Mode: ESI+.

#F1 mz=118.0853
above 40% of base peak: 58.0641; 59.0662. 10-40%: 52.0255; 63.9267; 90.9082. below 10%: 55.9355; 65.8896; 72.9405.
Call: Ion formula C5H12NO2+; adduct and structure open. This scan alone may not settle the call. Much of the strong signal is not assigned to this ion. Elutes at 65 s.

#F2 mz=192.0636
above 40% of base peak: 51.0218 [C4H3+]; 77.0356. 10-40%: 52.0239; 54.0308; 56.0472; 58.0636; 65.0377 [C5H5+]; 74.0154. below 10%: 63.0258; 66.0413; 76.0229; 79.0551 [C6H7+]; 90.0415.
Call: Ion formula C10H10NO3+; adduct and structure open. This scan alone may not settle the call. (p = 0.98). Elutes at 65 s.

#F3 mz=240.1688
above 40% of base peak: 56.0493 [C3H6N+]. 10-40%: 55.0535 [C4H7+]; 56.0122 [C2H2NO+]; 84.0425 [C4H6NO+]. below 10%: 53.0381 [C4H5+]; 57.0491; 58.0619; 68.0495 [C4H6N+]; 70.0636 [C4H8N+]; 71.0599 [C3H7N2+]; 79.0370; 91.0515 [C2H7N2O2+]; 128.0565; 129.0485.
Call: Ion formula probably C12H22N3O2+. This scan alone may not settle the call. (p = 0.67). Elutes at 66 s.

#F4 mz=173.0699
above 40% of base peak: 51.0222 [C4H3+]; 54.0336 [C3H4N+]; 65.0360; 75.0207. 10-40%: 50.0143; 52.0166 [C3H2N+]; 66.0341 [C4H4N+]; 74.0142; 76.0197; 77.0189; 77.0403. below 10%: 100.0177.
Call: C10H9N2O+; most likely C10H8N2O as [M+H]+. No structure assigned. (p = 0.84). Elutes at 67 s.

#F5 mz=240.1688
above 40% of base peak: 56.0118 [C2H2NO+]; 56.0495 [C3H6N+]. 10-40%: 67.0568; 84.0421. below 10%: 55.9329; 65.0385 [C5H5+]; 70.0645 [C4H8N+]; 91.0506 [C2H7N2O2+]; 92.0530; 102.0304; 133.0618; 157.0929; 167.0663; 180.0799.
Call: Ion formula probably C12H22N3O2+. This scan alone may not settle the call. (p = 0.69). Elutes at 67 s.

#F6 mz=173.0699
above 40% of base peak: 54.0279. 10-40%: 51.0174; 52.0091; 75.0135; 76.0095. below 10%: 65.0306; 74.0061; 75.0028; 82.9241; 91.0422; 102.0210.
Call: Ion formula C10H9N2O+; adduct and structure open. This scan alone may not settle the call. Much of the strong signal is not assigned to this ion. Elutes at 67 s.

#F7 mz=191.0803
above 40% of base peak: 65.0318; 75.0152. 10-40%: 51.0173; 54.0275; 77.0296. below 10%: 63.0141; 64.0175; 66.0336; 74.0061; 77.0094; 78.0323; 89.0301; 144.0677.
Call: Ion formula C10H11N2O2+; adduct and structure open. This scan alone may not settle the call. Much of the strong signal is not assigned to this ion. Elutes at 67 s.

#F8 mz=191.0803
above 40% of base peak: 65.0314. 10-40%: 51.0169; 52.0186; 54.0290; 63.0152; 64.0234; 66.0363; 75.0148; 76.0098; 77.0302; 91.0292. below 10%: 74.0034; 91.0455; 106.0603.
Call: Ion formula C10H11N2O2+; adduct and structure open. This scan alone may not settle the call. Much of the strong signal is not assigned to this ion. Elutes at 68 s.

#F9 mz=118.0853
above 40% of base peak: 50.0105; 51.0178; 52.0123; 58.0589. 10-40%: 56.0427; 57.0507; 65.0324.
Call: Ion formula probably C5H12NO2+. This scan alone may not settle the call. Much of the strong signal is not assigned to this ion. Elutes at 68 s.

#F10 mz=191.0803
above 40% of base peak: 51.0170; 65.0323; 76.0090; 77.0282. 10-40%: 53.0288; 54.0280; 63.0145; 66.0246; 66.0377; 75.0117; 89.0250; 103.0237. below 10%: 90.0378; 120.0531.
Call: Ion formula C10H11N2O2+; adduct and structure open. This scan alone may not settle the call. Much of the strong signal is not assigned to this ion. Elutes at 68 s.

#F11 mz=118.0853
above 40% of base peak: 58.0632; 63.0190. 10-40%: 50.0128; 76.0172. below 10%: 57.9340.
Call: Ion formula probably C5H12NO2+. Much of the strong signal is not assigned to this ion. Elutes at 70 s.

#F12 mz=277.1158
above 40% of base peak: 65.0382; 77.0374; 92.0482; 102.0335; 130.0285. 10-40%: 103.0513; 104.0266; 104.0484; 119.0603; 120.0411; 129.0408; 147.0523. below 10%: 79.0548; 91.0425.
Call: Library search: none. Candidate ion formulas, none certain: C14H17N2O4+ 0.34. Small ions: 79.0548 C6H7+. Elutes at 70 s.

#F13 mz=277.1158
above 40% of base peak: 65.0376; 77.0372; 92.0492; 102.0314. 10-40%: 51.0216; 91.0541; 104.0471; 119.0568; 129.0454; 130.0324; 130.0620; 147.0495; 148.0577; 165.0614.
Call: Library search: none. Formula: undetermined. Small ions: 91.0541 C7H7+. Elutes at 71 s.

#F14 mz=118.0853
above 40% of base peak: 58.0635 [C3H8N+]. 10-40%: 50.0139; 52.0289; 55.9540; 92.0332. below 10%: 55.9330.
Call: Ion formula C5H12NO2+; adduct and structure open. This scan alone may not settle the call. (p = 0.98). Elutes at 74 s.

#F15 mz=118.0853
above 40% of base peak: 50.0149; 51.0215 [C4H3+]. 10-40%: 55.9342; 58.0638 [C3H8N+]; 114.0384. below 10%: 52.0301; 56.0520; 59.9273; 62.9270.
Call: Ion formula probably C5H12NO2+. (p = 0.67). Elutes at 76 s.

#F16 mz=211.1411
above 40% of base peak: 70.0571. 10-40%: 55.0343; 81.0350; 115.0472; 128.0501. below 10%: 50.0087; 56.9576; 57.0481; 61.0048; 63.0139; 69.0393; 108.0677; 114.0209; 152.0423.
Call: Ion formula probably C11H19N2O2+. This scan alone may not settle the call. Much of the strong signal is not assigned to this ion. Elutes at 76 s.

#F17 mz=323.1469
above 40% of base peak: 91.0532 [C7H7+]; 116.0608; 128.0620. 10-40%: 77.0359; 79.0537 [C6H7+]; 92.0537; 103.0515; 105.0681 [C8H9+]; 109.0614; 115.0544 [C9H7+]; 127.0516; 141.0694 [C11H9+]; 142.0716; 145.0638 [C10H9O+].
Call: Ion formula probably C17H23O6+. (p = 0.57). Elutes at 78 s.

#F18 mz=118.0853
above 40% of base peak: 58.0642 [C3H8N+]. 10-40%: 50.0118; 51.0213 [C4H3+]; 61.0043; 62.0062; 73.0001. below 10%: 52.9986; 57.0635.
Call: Ion formula probably C5H12NO2+. (p = 0.86). Elutes at 78 s.

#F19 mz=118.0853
above 40% of base peak: 58.0643 [C3H8N+]. 10-40%: 50.0141; 51.0196; 55.9338; 63.0204. below 10%: 61.9307; 62.9298.
Call: Ion formula C5H12NO2+; adduct and structure open. This scan alone may not settle the call. (p = 0.96). Elutes at 79 s.

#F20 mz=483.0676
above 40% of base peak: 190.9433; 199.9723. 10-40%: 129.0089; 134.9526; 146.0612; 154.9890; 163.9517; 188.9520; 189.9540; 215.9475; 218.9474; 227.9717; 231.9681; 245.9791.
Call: Likely inorganic or metal-containing ion. This scan alone may not settle the call. (p = 0.72). Elutes at 80 s.

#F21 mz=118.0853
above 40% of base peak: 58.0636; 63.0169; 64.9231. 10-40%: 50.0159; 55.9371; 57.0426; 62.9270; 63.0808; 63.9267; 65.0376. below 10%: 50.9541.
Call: Ion formula probably C5H12NO2+. Much of the strong signal is not assigned to this ion. Elutes at 80 s.

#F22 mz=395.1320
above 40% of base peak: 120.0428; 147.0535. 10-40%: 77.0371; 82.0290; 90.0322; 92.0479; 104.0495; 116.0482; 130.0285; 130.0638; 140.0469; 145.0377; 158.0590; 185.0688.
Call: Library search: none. Formula: undetermined. Small ions: 104.0495 C7H6N+, 82.0290 C4H4NO+. Elutes at 83 s.

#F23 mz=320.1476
above 40% of base peak: 77.0388 [C6H5+]; 79.0520; 91.0537 [C7H7+]. 10-40%: 80.0504 [C5H6N+]; 93.0572; 94.0637 [C6H8N+]; 96.0778; 106.0628; 107.0480 [C7H7O+]; 107.0710 [C4H11O3+]; 117.0658; 128.0569; 130.0671; 132.0782.
Call: Ion formula probably C17H22NO5+. (p = 0.57). Elutes at 83 s.

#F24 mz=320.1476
above 40% of base peak: 77.0368 [C6H5+]; 79.0512; 91.0538 [C7H7+]; 115.0533 [C9H7+]; 130.0674; 145.0638 [C10H9O+]. 10-40%: 53.0378 [C4H5+]; 81.0682 [C6H9+]; 103.0506; 106.0640 [C7H8N+]; 107.0467; 116.0651; 128.0581; 146.0917.
Call: C17H22NO5+; most likely C17H21NO5 as [M+H]+. No structure assigned. This scan alone may not settle the call. (p = 0.73). Elutes at 83 s.

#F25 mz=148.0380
above 40% of base peak: 51.0233 [C4H3+]; 52.0180 [C3H2N+]; 53.0039. 10-40%: 50.0142; 65.0244; 67.0197; 74.0133; 75.0163. below 10%: 63.0259; 76.0048.
Call: C8H6NO2+; most likely C8H5NO2 as [M+H]+. No structure assigned. (p = 0.73). Elutes at 84 s.

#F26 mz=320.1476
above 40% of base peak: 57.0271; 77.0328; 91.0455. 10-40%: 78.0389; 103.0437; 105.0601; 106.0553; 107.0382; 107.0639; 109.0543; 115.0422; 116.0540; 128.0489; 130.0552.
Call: Ion formula C17H22NO5+; adduct and structure open. This scan alone may not settle the call. Much of the strong signal is not assigned to this ion. Elutes at 84 s.

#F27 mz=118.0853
above 40% of base peak: 51.0219 [C4H3+]; 58.0641 [C3H8N+]; 62.0133. 10-40%: 50.0161; 61.9272; 62.9263; 63.0249. below 10%: 59.0685; 115.0537.
Call: Ion formula probably C5H12NO2+. (p = 0.67). Elutes at 86 s.

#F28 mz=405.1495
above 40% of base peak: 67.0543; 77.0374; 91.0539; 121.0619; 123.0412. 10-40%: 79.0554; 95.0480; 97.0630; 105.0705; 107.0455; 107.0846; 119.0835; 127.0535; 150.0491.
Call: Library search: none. Candidate ion formulas, none certain: C16H25N2O10+ 0.45. Small ions: 79.0554 C6H7+, 67.0543 C5H7+. Elutes at 86 s.

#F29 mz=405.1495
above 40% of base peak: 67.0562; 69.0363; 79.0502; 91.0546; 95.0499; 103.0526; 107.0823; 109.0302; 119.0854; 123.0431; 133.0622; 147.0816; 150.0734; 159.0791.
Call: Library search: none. Formula: undetermined. Small ions: 119.0854 C9H11+, 91.0546 C7H7+. Often a marker: 91.0546 (benzyl or tropylium); isomers are possible. Elutes at 87 s.

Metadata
Organism: Antarctic bacteria
Mass spectrometer: Agilent QTOF
Medium: ES
Study: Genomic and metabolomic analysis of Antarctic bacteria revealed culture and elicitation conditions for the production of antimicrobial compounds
